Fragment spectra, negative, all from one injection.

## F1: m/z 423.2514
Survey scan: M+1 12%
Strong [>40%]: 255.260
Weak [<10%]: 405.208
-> Best ion formula, uncertain: C20H40O7P-. Another ion of the same compound would help confirm this. Much of the strong signal is not assigned to this ion. Observed at 92.0 min. CE 35.

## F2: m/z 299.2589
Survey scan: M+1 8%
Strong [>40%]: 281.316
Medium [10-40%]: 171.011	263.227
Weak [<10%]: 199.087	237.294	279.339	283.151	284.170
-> Best ion formula, uncertain: C18H35O3-. Much of the strong signal is not assigned to this ion. Observed at 97.2 min. CE 35.

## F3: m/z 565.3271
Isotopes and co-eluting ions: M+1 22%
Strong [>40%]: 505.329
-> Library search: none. Candidate ion formulas, none certain: C26H50N2O9P-, score 0.17. Observed at 86.0 min. CE 35.

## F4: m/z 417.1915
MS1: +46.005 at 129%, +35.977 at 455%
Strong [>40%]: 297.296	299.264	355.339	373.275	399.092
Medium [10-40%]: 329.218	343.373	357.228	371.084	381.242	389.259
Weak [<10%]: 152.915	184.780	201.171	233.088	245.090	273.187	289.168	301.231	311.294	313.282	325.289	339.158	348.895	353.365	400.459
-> Best ion formula, uncertain: C23H29O7-. Much of the strong signal is not assigned to this ion. Observed at 88.1 min. CE 35.

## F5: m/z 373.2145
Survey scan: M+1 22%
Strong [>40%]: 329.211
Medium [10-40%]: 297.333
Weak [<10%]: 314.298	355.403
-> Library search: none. Candidate ion formulas, none certain: C21H29N2O4-, score 0.09. Observed at 87.0 min. CE 35.

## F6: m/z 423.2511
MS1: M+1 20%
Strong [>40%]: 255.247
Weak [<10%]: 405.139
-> Best ion formula, uncertain: C20H40O7P-. Another ion of the same compound would help confirm this. Observed at 91.3 min. CE 35.

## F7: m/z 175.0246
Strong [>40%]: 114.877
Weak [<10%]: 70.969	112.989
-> Best ion formula, uncertain: C6H7O6-. Much of the strong signal is not assigned to this ion. Observed at 89.8 min. CE 35.

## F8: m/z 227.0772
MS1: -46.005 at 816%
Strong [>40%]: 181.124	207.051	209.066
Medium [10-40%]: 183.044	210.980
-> Best ion formula, uncertain: C7H15O8-. Observed at 92.4 min. CE 35.

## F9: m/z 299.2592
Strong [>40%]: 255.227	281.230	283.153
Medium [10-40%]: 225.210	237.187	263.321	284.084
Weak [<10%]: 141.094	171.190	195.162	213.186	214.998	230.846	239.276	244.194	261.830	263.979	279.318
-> Best ion formula, uncertain: C18H35O3-. Much of the strong signal is not assigned to this ion. Observed at 92.4 min. CE 35.

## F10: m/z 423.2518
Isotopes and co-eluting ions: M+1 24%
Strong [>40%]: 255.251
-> Best ion formula, uncertain: C20H40O7P-. Another ion of the same compound would help confirm this. Much of the strong signal is not assigned to this ion. Observed at 90.0 min. CE 35.

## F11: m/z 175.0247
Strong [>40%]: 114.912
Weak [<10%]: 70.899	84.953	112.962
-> Best ion formula, uncertain: C6H7O6-. Much of the strong signal is not assigned to this ion. The spectrum may be mixed. Observed at 87.7 min. CE 35.

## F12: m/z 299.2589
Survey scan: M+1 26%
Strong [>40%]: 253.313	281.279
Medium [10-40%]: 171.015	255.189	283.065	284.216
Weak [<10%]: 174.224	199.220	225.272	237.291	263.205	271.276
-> Best ion formula, uncertain: C18H35O3-. Much of the strong signal is not assigned to this ion. Observed at 94.7 min. CE 35.

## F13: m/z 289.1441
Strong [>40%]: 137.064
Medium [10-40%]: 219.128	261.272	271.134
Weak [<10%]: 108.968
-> Best ion formula, uncertain: C17H21O4-. Much of the strong signal is not assigned to this ion. Observed at 91.8 min. CE 35.

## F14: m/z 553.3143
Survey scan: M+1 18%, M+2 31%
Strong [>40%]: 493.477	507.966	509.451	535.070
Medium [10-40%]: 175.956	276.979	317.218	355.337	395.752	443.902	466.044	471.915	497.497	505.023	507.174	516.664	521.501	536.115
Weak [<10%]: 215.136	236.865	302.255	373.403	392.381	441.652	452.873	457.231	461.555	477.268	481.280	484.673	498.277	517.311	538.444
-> Best ion formula, uncertain: C26H50O10P-. Much of the strong signal is not assigned to this ion. Observed at 92.0 min. CE 35.

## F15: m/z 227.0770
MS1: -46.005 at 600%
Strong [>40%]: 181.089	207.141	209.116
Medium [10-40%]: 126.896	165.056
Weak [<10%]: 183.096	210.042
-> Best ion formula, uncertain: C7H15O8-. Another ion of the same compound would help confirm this. Much of the strong signal is not assigned to this ion. Observed at 88.3 min. CE 35.

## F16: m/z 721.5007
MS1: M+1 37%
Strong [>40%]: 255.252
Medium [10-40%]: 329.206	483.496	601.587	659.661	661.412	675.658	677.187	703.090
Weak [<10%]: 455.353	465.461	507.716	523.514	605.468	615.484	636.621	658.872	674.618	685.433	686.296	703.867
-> Best ion formula, uncertain: C38H74O10P-. Much of the strong signal is not assigned to this ion. Observed at 91.8 min. CE 35.

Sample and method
Listed for the study as a whole: Petroselinum crispum, blank sample
MS platform: LTQ-FT (Thermo Fisher Scientific)
Sample: cultivar: Paramount; treatment: cultivation shelf grown, 15N labeled; tissue: root; organism: Petroselinum crispum
Title: LC-MS analysis of parsley
Repository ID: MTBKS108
